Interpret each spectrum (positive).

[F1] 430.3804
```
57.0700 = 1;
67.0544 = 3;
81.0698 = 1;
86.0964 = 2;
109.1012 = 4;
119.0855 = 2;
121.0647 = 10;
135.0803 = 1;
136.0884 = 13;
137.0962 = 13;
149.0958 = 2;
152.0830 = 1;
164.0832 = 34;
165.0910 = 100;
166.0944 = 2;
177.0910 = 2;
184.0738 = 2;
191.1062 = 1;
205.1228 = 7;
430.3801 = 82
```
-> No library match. Tentative formulas, best first: C25H53NO2P+, score 0.18. Low-mass fragments fit 137.0962 C9H13O+, 121.0647 C8H9O+. RT = 4.0 min

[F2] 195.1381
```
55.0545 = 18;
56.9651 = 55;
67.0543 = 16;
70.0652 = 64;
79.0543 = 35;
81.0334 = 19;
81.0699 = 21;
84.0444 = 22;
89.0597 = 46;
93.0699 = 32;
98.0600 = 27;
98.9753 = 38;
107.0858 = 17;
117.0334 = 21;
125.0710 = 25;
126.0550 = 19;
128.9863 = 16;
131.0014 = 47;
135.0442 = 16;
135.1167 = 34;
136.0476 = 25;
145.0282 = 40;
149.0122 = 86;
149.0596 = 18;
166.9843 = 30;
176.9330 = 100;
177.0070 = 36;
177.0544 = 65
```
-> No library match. Formula: undetermined. Neutral losses: C2H4O2 to 135.1167. Low-mass fragments fit 135.1167 C10H15+, 125.0710 C6H9N2O+, 107.0858 C8H11+, 93.0699 C7H9+, 89.0597 C4H9O2+, 81.0699 C6H9+, 81.0334 C5H5O+, 79.0543 C6H7+, 67.0543 C5H7+, 55.0545 C4H7+. Possible markers: 89.0597 (polyethylene glycol unit). RT = 1.7 min

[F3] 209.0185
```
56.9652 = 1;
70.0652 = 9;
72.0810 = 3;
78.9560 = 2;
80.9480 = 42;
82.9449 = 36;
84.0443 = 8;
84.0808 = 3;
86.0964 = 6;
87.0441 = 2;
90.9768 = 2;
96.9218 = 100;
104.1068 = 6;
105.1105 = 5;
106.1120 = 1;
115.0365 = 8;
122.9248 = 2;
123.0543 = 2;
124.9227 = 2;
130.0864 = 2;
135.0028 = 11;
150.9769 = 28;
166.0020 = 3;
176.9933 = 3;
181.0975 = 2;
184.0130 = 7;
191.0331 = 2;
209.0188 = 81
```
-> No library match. Formula: undetermined. Low-mass fragments fit 84.0443 C4H6NO+. RT = 0.3 min

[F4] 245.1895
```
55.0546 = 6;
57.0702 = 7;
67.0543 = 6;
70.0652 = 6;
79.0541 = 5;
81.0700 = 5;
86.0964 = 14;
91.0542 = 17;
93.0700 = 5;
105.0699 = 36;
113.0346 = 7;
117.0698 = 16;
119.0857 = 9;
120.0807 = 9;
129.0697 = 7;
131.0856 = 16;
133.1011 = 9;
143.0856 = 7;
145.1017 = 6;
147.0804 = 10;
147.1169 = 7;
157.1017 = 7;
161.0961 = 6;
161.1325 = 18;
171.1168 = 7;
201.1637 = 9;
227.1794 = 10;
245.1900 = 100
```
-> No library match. Formula: undetermined. Neutral losses: H2O to 227.1794. Low-mass fragments fit 171.1168 C13H15+, 161.1325 C12H17+, 157.1017 C12H13+, 147.1169 C11H15+, 145.1017 C11H13+, 143.0856 C11H11+, 133.1011 C10H13+, 131.0856 C10H11+, 129.0697 C10H9+, 119.0857 C9H11+, 117.0698 C9H9+, 105.0699 C8H9+, 93.0700 C7H9+, 91.0542 C7H7+, 81.0700 C6H9+, 79.0541 C6H7+, 67.0543 C5H7+, 57.0702 C4H9+, 55.0546 C4H7+. Possible markers: 91.0542 (benzyl or tropylium). RT = 3.0 min

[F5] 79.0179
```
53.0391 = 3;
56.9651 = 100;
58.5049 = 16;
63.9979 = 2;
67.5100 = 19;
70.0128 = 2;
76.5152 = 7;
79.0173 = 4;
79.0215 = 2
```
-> Best ion formula, uncertain: C5H3O+. May be an in-source fragment. Some main peaks are unassigned, so the spectrum may be mixed. RT = 7.5 min

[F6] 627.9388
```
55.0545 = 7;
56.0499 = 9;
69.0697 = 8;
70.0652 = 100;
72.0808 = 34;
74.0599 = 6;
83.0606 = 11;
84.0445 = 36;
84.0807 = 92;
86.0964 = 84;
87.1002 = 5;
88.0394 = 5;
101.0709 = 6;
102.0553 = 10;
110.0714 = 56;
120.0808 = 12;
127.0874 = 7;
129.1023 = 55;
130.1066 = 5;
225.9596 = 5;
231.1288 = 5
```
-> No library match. Formula: undetermined. Low-mass fragments fit 129.1023 C6H13N2O+, 120.0808 C8H10N+, 110.0714 C5H8N3+, 102.0553 C4H8NO2+, 101.0709 C4H9N2O+, 88.0394 C3H6NO2+, 86.0964 C5H12N+, 84.0807 C5H10N+, 84.0445 C4H6NO+, 83.0606 C4H7N2+, 74.0599 C3H8NO+, 72.0808 C4H10N+, 70.0652 C4H8N+, 69.0697 C5H9+, 56.0499 C3H6N+, 55.0545 C4H7+. Possible markers: 110.0714 (histidine immonium), 86.0964 (leucine or isoleucine immonium), 84.0807 (lysine or pipecolate immonium). RT = 6.1 min

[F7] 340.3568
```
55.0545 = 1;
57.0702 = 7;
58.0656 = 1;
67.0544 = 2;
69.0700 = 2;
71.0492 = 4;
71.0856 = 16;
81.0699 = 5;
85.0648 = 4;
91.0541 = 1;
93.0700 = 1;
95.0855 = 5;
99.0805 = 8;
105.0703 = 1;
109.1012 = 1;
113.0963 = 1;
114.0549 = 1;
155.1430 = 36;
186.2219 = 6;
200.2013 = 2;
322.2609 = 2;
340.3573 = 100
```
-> Best ion formula, uncertain: C22H46NO+. Estimated probability 0.82. RT = 2.9 min.
Structure candidates for C22H46NO [M]+, most likely first: 0.15 CCCCCCCCCC[N+](C)(C)CCCCC(=O)CCCCC (in silico) | 0.85 none of these
Peaks: m/z 57.0702 C4H9+ | m/z 67.0544 C5H7+ | m/z 69.0700 C5H9+ | m/z 71.0492 C4H7O+ | m/z 71.0856 C5H11+ | m/z 81.0699 C6H9+ | m/z 85.0648 C5H9O+ | m/z 95.0855 C7H11+ | m/z 99.0805 C6H11O+ | m/z 155.1430 C10H19O+ (loss of C12H27N) | m/z 186.2219 C12H28N+ (loss of C10H18O) | m/z 200.2013 C12H26NO+ (loss of C10H20) | m/z 340.3573 C22H46NO+ (precursor)

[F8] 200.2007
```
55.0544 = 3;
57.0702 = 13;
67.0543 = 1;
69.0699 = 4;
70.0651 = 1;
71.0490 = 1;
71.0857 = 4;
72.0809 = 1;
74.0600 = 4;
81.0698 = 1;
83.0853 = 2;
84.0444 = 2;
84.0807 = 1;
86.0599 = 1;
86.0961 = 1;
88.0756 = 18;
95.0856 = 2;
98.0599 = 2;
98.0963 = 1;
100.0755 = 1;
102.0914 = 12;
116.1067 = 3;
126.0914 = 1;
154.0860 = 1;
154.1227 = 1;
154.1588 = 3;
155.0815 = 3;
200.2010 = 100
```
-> [M+H]+ of C12H25NO; probably Dodecanamide, CCCCCCCCCCCC(N)=O or a near isomer. Likely class: Fatty Acyls. Estimated probability 0.74. RT = 3.0 min.
Structure candidates for C12H25NO [M+H]+, most likely first: 0.74 Dodecanamide, CCCCCCCCCCCC(N)=O | 0.26 none of these
Peaks: m/z 55.0544 C4H7+ (loss of C8H19NO) | m/z 57.0702 C4H9+ (loss of C8H17NO) | m/z 67.0543 C5H7+ (loss of C7H19NO) | m/z 69.0699 C5H9+ (loss of C7H17NO) | m/z 70.0651 C4H8N+ (loss of C8H18O) | m/z 71.0490 C4H7O+ (loss of C8H19N) | m/z 71.0857 C5H11+ (loss of C7H15NO) | m/z 72.0809 C4H10N+ (loss of C8H16O) | m/z 74.0600 C3H8NO+ (loss of C9H18) | m/z 81.0698 C6H9+ (loss of C6H17NO) | m/z 83.0853 C6H11+ (loss of C6H15NO) | m/z 84.0807 C5H10N+ (loss of C7H16O) | m/z 86.0599 C4H8NO+ (loss of C8H18) | m/z 86.0961 C5H12N+ (loss of C7H14O) | m/z 88.0756 C4H10NO+ (loss of C8H16) | m/z 95.0856 C7H11+ (loss of C5H15NO) | m/z 98.0963 C6H12N+ (loss of C6H14O) | m/z 100.0755 C5H10NO+ (loss of C7H16) | m/z 102.0914 C5H12NO+ (loss of C7H14) | m/z 116.1067 C6H14NO+ (loss of C6H12) | m/z 154.1588 C10H20N+ (loss of C2H6O) | m/z 200.2010 C12H26NO+ (precursor)

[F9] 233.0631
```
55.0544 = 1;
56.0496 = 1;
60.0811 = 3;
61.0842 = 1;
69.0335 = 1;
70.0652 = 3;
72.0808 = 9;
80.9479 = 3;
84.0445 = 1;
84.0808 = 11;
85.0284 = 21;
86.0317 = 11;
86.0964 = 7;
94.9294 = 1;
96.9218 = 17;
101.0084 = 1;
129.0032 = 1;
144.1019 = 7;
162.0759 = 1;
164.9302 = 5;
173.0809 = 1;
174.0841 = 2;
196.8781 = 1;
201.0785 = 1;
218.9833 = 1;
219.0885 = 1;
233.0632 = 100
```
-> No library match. Formula: undetermined. Low-mass fragments fit 84.0445 C4H6NO+, 70.0652 C4H8N+, 55.0544 C4H7+. RT = 0.3 min

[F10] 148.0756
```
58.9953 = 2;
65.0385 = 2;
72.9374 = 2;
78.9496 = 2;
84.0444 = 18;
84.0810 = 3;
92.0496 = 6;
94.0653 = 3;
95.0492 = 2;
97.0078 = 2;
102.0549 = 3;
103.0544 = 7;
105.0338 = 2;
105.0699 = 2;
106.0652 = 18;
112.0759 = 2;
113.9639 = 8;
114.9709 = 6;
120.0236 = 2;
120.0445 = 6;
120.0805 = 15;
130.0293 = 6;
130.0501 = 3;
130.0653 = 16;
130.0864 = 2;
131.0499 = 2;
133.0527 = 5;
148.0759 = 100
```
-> Best ion formula, uncertain: C9H10NO+. A better scan would help confirm this. Estimated probability 0.71. RT = 6.7 min.
Peaks: m/z 65.0385 C5H5+ (loss of C4H5NO) | m/z 84.0444 C4H6NO+ (loss of C5H4) | m/z 92.0496 C6H6N+ (loss of C3H4O) | m/z 94.0653 C6H8N+ (loss of C3H2O) | m/z 95.0492 C6H7O+ (loss of C3H3N) | m/z 103.0544 C8H7+ (loss of CH3NO) | m/z 105.0338 C7H5O+ (loss of C2H5N) | m/z 105.0699 C8H9+ (loss of HNCO) | m/z 106.0652 C7H8N+ (loss of C2H2O) | m/z 120.0445 C7H6NO+ (loss of C2H4) | m/z 120.0805 C8H10N+ (loss of CO) | m/z 130.0653 C9H8N+ (loss of H2O) | m/z 131.0499 C9H7O+ (loss of NH3) | m/z 133.0527 C8H7NO+• | m/z 148.0759 C9H10NO+ (precursor)

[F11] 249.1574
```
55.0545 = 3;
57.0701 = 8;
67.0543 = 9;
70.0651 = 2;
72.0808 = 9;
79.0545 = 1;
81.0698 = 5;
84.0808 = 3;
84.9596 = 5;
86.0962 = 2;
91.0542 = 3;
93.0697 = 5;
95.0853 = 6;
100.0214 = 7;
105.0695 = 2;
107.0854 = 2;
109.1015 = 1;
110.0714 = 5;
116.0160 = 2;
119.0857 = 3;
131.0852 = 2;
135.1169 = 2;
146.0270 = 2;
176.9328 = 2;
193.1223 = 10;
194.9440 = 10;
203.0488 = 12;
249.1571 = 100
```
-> Composition C12H22N2NaO2+; not identified further. A better scan would help confirm this. Estimated probability 0.94. RT = 1.9 min.
Peaks: m/z 55.0545 C4H7+ (loss of C8H15N2NaO2) | m/z 57.0701 C4H9+ (loss of C8H13N2NaO2) | m/z 67.0543 C5H7+ (loss of C7H15N2NaO2) | m/z 70.0651 C4H8N+ (loss of C8H14NNaO2) | m/z 72.0808 C4H10N+ (loss of C8H12NNaO2) | m/z 79.0545 C6H7+ (loss of C6H15N2NaO2) | m/z 81.0698 C6H9+ (loss of C6H13N2NaO2) | m/z 84.0808 C5H10N+ (loss of C7H12NNaO2) | m/z 86.0962 C5H12N+ (loss of C7H10NNaO2) | m/z 91.0542 C7H7+ (loss of C5H15N2NaO2) | m/z 93.0697 C7H9+ (loss of C5H13N2NaO2) | m/z 95.0853 C7H11+ (loss of C5H11N2NaO2) | m/z 105.0695 C8H9+ (loss of C4H13N2NaO2) | m/z 107.0854 C8H11+ (loss of C4H11N2NaO2) | m/z 109.1015 C8H13+ (loss of C4H9N2NaO2) | m/z 119.0857 C9H11+ (loss of C3H11N2NaO2) | m/z 131.0852 C10H11+ (loss of C2H11N2NaO2) | m/z 135.1169 C10H15+ (loss of C2H7N2NaO2) | m/z 193.1223 C12H17O2+ (loss of H5N2Na) | m/z 249.1571 C12H22N2NaO2+ (precursor)

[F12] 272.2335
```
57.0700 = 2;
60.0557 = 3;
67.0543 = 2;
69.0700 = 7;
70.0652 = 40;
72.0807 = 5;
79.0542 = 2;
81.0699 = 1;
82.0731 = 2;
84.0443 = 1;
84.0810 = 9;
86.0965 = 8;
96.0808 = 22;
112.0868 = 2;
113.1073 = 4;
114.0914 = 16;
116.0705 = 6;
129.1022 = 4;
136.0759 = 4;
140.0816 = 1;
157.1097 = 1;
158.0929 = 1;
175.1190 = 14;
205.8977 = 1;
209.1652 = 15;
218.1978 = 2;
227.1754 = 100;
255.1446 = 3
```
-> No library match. Tentative formulas, best first: C14H30N3O2+, score 0.17. Neutral losses: C2H7N to 227.1754. Low-mass fragments fit 116.0705 C5H10NO2+, 114.0914 C6H12NO+, 96.0808 C6H10N+, 86.0965 C5H12N+, 84.0810 C5H10N+, 70.0652 C4H8N+, 69.0700 C5H9+. Possible markers: 70.0652 (proline immonium). RT = 2.1 min

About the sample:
Sample origin: Mus musculus
Mass spectrometer: Q Exactive
Time: 89 days post infection
Setting: 5 cm from anus
Material: large intestine tissue
Method: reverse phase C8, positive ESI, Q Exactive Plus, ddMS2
Health: Chagas disease
Treatment: Trypanosoma cruzi infection
Data set: Mice GIMap Large-Intestine Positive
